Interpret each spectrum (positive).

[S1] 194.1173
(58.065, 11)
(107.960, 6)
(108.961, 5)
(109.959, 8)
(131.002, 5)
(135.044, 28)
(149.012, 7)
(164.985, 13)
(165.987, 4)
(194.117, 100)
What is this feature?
Best ion formula, uncertain: C11H16NO2+. RT = 2.1 min

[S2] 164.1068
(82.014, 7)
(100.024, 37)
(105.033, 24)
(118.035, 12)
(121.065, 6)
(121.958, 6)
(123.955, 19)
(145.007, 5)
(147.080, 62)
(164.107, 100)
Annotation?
Best ion formula, uncertain: C10H14NO+. Estimated probability 0.70. RT = 2.1 min.
Assigned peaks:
164.107 C10H14NO+ precursor
147.080 C10H11O+ (NH3 lost)
121.065 C8H9O+ (C2H5N lost)
105.033 C7H5O+ (C3H9N lost)

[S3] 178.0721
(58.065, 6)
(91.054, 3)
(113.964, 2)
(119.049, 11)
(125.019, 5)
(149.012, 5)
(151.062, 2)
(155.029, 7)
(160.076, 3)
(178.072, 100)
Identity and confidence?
Best ion formula, uncertain: C7H8N5O+. Possibly formed in the source. RT = 2.1 min

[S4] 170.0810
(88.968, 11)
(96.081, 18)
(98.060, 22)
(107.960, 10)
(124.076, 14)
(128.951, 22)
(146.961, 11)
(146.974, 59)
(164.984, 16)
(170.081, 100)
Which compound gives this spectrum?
Composition C8H12NO3+; not identified further. This ion alone may not settle the call. RT = 2.1 min

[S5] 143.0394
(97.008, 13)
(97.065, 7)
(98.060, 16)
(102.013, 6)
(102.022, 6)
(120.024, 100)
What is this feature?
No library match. No formula scored well. Low-mass fragments fit 98.060 C5H8NO+, 97.065 C6H9O+. RT = 2.1 min

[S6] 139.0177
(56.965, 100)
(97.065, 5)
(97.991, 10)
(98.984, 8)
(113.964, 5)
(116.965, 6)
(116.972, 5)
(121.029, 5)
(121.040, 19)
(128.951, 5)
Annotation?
Reads as calcium adduct ion (CaC4H7N2O+). Estimated probability 0.92. RT = 2.1 min

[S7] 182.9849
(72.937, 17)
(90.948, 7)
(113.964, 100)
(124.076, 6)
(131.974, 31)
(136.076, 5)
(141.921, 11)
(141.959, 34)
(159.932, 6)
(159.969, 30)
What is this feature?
Reads as inorganic or metal-containing ion. Estimated probability 0.80. RT = 2.1 min

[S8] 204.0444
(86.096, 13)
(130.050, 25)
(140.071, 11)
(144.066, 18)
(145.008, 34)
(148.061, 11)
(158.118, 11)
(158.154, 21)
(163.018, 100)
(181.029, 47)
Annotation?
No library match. No formula scored well. Low-mass fragments fit 144.066 C6H10NO3+, 130.050 C5H8NO3+. RT = 2.1 min

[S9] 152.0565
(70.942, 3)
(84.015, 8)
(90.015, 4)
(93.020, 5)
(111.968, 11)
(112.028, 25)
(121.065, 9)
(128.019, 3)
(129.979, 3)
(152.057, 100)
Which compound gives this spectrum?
Best ion formula, uncertain: C5H6N5O+. This spectrum alone may not be enough to confirm it. RT = 2.1 min

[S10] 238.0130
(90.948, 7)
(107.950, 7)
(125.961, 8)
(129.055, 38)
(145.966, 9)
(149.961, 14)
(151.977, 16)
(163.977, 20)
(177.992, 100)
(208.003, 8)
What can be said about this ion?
Reads as inorganic or metal-containing ion. Estimated probability 0.80. RT = 2.1 min

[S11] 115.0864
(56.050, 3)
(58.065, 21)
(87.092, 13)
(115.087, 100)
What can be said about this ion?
[M+H]+ of C5H10N2O; best candidate, uncertain: 1,3-Dimethyl-2-imidazolidinone, CN1CCN(C)C1=O. Estimated probability 0.68. RT = 2.2 min.
Structure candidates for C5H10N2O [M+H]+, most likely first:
1,3-Dimethyl-2-imidazolidinone, CN1CCN(C)C1=O 0.68
1-methylpiperazin-2-one, CN1CCNCC1=O 0.07
something else 0.25
Assigned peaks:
115.087 C5H11N2O+ precursor
87.092 C4H11N2+ (CO lost)
58.065 C3H8N+ (C2H3NO lost)
56.050 C3H6N+ (C2H5NO lost)

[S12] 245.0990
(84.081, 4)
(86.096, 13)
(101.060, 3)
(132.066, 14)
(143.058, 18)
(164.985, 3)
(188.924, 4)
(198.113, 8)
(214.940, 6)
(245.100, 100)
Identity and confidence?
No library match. No formula scored well. Low-mass fragments fit 101.060 C5H9O2+, 86.096 C5H12N+, 84.081 C5H10N+. Often a marker: 86.096 (leucine or isoleucine immonium), 84.081 (lysine or pipecolate immonium); isomers are possible. RT = 2.2 min

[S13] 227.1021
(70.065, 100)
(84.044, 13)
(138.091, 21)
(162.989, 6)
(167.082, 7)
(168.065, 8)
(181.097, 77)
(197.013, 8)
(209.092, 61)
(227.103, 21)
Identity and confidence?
[M+H]+ of C10H14N2O4; probably Cyclo(Pro-Glu), O=C(O)CCC1NC(=O)C2CCCN2C1=O or a near isomer. Class: Carboxylic acids and derivatives. Estimated probability 0.72. RT = 2.2 min.
Structure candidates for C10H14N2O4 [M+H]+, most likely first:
Cyclo(Pro-Glu), O=C(O)CCC1NC(=O)C2CCCN2C1=O 0.72
something else 0.28
Assigned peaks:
227.103 C10H15N2O4+ precursor
209.092 C10H13N2O3+ (H2O lost)
181.097 C9H13N2O2+ (CH2O2 lost)
168.065 C8H10NO3+ (C2H5NO lost)
167.082 C8H11N2O2+ (C2H4O2 lost)
138.091 C8H12NO+ (C2H3NO3 lost)
84.044 C4H6NO+ (C6H9NO3 lost)
70.065 C4H8N+ (C6H7NO4 lost)

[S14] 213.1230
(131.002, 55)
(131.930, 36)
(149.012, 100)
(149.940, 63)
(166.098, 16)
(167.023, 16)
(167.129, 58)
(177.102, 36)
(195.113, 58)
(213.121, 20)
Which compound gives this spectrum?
Best ion formula, uncertain: C10H17N2O3+. This ion alone may not settle the call. Much of the strong signal is not assigned to this ion. RT = 2.3 min

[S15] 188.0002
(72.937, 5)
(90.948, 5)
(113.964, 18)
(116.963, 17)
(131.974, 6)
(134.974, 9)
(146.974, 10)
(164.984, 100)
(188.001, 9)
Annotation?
Reads as inorganic or metal-containing ion. Estimated probability 0.80. RT = 2.3 min

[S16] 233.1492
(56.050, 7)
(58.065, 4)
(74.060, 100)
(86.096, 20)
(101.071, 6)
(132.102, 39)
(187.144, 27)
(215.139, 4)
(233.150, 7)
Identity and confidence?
Likely formula C10H20N2O4 ([M+H]+, ion C10H21N2O4+). Class: Carboxylic acids and derivatives. Estimated probability 0.98. RT = 2.3 min.
Structure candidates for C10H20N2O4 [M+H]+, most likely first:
Threonylleucine, CC(C)CC(NC(=O)C(N)C(C)O)C(=O)O 0.30
Thr-Ile, CCC(C)C(NC(=O)C(N)C(C)O)C(=O)O 0.10
something else 0.60
Assigned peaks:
233.150 C10H21N2O4+ precursor
215.139 C10H19N2O3+ (H2O lost)
187.144 C9H19N2O2+ (CH2O2 lost)
132.102 C6H14NO2+ (C4H7NO2 lost)
101.071 C4H9N2O+ (C6H12O3 lost)
86.096 C5H12N+ (C5H9NO4 lost)
74.060 C3H8NO+ (C7H13NO3 lost)
58.065 C3H8N+ (C7H13NO4 lost)
56.050 C3H6N+ (C7H15NO4 lost)

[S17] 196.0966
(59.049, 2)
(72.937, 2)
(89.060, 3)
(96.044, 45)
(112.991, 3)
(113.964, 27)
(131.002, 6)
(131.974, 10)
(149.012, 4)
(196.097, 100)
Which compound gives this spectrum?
Best ion formula, uncertain: C10H14NO3+. This spectrum alone may not be enough to confirm it. Estimated probability 0.54. RT = 2.4 min.
Assigned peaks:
196.097 C10H14NO3+ precursor
96.044 C5H6NO+ (C5H8O2 lost)
89.060 C4H9O2+ (C6H5NO lost)
59.049 C3H7O+ (C7H7NO2 lost)

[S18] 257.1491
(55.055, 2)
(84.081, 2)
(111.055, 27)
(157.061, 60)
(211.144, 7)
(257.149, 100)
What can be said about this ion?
Best ion formula, uncertain: C12H21N2O4+. Estimated probability 0.79. RT = 2.4 min.
Assigned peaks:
257.149 C12H21N2O4+ precursor
211.144 C11H19N2O2+ (CH2O2 lost)
157.061 C6H9N2O3+ (C6H12O lost)
111.055 C5H7N2O+ (C7H14O3 lost)
84.081 C5H10N+ (C7H11NO4 lost)
55.055 C4H7+

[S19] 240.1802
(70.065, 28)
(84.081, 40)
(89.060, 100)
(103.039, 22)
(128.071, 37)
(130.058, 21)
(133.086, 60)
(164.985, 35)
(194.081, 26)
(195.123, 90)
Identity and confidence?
Composition C10H26NO5+; not identified further. This scan alone may not settle the call. Estimated probability 0.97. RT = 2.4 min.
Assigned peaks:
195.123 C8H19O5+ (C2H7N lost)
103.039 C4H7O3+ (C6H19NO2 lost)
89.060 C4H9O2+ (C6H17NO3 lost)

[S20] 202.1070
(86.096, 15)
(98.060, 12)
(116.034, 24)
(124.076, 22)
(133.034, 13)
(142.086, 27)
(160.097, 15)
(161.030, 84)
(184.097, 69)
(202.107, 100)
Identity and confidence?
[M+H-H2O]+ of C9H17NO5; best candidate, uncertain: pantothenic acid, CC(C)(CO)C(O)C(=O)NCCC(=O)O. Estimated probability 0.58. RT = 2.4 min.
Structure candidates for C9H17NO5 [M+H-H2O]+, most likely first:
pantothenic acid, CC(C)(CO)C(O)C(=O)NCCC(=O)O 0.58
something else 0.42
Assigned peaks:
202.107 C9H16NO4+ precursor
184.097 C9H14NO3+ (H2O lost)
160.097 C7H14NO3+ (C2H2O lost)
142.086 C7H12NO2+ (C2H4O2 lost)
124.076 C7H10NO+ (C2H6O3 lost)
116.034 C4H6NO3+ (C5H10O lost)
98.060 C5H8NO+ (C4H8O3 lost)
86.096 C5H12N+ (C4H4O4 lost)

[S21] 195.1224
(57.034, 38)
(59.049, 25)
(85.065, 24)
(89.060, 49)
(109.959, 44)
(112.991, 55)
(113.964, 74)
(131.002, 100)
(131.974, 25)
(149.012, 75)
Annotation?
Best ion formula, uncertain: C8H19O5+. Much of the strong signal is not assigned to this ion. RT = 2.4 min

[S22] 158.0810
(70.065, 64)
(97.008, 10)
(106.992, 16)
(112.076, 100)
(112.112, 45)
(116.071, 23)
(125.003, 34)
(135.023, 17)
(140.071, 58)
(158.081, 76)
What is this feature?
Likely formula C7H11NO3 ([M+H]+, ion C7H12NO3+). This scan alone may not settle the call. Estimated probability 0.76. RT = 2.4 min.
Structure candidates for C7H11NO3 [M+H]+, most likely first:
N-acetylproline, CC(=O)N1CCCC1C(=O)O 0.35
something else 0.65
Assigned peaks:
158.081 C7H12NO3+ precursor
140.071 C7H10NO2+ (H2O lost)
116.071 C5H10NO2+ (C2H2O lost)
112.076 C6H10NO+ (CH2O2 lost)
70.065 C4H8N+ (C3H4O3 lost)

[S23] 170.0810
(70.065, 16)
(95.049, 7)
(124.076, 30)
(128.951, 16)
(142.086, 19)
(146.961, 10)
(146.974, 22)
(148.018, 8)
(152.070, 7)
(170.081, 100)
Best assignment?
Best ion formula, uncertain: C8H12NO3+. This scan alone may not settle the call. Estimated probability 0.89. RT = 2.4 min.
Assigned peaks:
170.081 C8H12NO3+ precursor
152.070 C8H10NO2+ (H2O lost)
142.086 C7H12NO2+ (CO lost)
124.076 C7H10NO+ (CH2O2 lost)
95.049 C6H7O+ (C2H5NO2 lost)
70.065 C4H8N+ (C4H4O3 lost)

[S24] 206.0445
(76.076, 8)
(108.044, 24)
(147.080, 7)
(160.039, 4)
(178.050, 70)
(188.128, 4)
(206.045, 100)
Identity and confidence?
Likely formula C10H7NO4 ([M+H]+, ion C10H8NO4+). Class: Quinolines and derivatives. Estimated probability 0.80. RT = 2.4 min.
Structure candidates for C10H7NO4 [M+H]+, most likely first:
xanthurenic acid, O=C(O)c1cc(O)c2cccc(O)c2n1 0.30
6-hydroxykynurenic acid, O=C(O)c1cc(=O)c2cc(O)ccc2[nH]1 0.05
(8-hydroxy-4-oxo-1H-quinolin-2-yl) formate, O=COc1cc(=O)c2cccc(O)c2[nH]1 0.03
something else 0.62
Assigned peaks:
206.045 C10H8NO4+ precursor
178.050 C9H8NO3+ (CO lost)
160.039 C9H6NO2+ (CH2O2 lost)
108.044 C6H6NO+ (C4H2O3 lost)

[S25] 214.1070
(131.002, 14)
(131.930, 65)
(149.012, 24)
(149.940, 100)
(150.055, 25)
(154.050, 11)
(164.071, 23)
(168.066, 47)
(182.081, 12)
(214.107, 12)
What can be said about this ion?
Best ion formula, uncertain: C10H16NO4+. This scan alone may not settle the call. Much of the strong signal is not assigned to this ion. RT = 2.4 min

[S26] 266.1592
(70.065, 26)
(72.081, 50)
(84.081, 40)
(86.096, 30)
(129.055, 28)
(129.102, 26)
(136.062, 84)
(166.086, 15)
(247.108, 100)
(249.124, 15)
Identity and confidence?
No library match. No formula scored well. Losses from the precursor: C6H12O6 to 86.096. Low-mass fragments fit 129.102 C6H13N2O+, 86.096 C5H12N+, 84.081 C5H10N+, 72.081 C4H10N+, 70.065 C4H8N+. Often a marker: 86.096 (leucine or isoleucine immonium), 84.081 (lysine or pipecolate immonium), 70.065 (proline immonium); isomers are possible. RT = 2.4 min

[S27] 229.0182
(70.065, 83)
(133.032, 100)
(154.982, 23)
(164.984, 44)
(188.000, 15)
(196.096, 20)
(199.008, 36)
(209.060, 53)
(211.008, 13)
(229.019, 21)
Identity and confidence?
Reads as iron adduct ion (FeC5H17O4S+). This scan alone may not settle the call. Estimated probability 0.87. RT = 2.4 min

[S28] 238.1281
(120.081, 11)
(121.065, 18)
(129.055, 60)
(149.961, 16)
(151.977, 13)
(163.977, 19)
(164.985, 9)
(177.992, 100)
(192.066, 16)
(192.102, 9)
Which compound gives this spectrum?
Best ion formula, uncertain: C9H20NO6+. This ion alone may not settle the call. Much of the strong signal is not assigned to this ion. RT = 2.5 min

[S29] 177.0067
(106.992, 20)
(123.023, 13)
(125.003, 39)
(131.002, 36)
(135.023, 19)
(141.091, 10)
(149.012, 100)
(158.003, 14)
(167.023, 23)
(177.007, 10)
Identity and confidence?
Reads as calcium adduct ion (CaC5H8NO2Na+). Estimated probability 0.93. RT = 2.5 min

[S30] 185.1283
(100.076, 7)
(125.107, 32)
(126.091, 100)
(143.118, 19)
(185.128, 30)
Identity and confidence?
[M+H]+ of C9H16N2O2, probably N-[3-(2-oxopyrrolidin-1-yl)propyl]acetamide, CC(=O)NCCCN1CCCC1=O. Class: Pyrrolidines. Estimated probability 0.75. RT = 2.5 min.
Structure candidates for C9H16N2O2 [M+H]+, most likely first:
N-[3-(2-oxopyrrolidin-1-yl)propyl]acetamide, CC(=O)NCCCN1CCCC1=O 0.75
something else 0.25
Assigned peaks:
185.128 C9H17N2O2+ precursor
143.118 C7H15N2O+ (C2H2O lost)
126.091 C7H12NO+ (*CCCN1CCCC1=O)
125.107 C7H13N2+ (C2H4O2 lost)
100.076 C5H10NO+ (C4H7NO lost)

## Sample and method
Species: Pan troglodytes
MS platform: Q Exactive
Material: feces
Extract: 50% methanol
Method: LC-MS/MS, Q Exactive, DDA
Dataset: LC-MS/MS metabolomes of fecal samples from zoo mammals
Keywords: Feces
Repository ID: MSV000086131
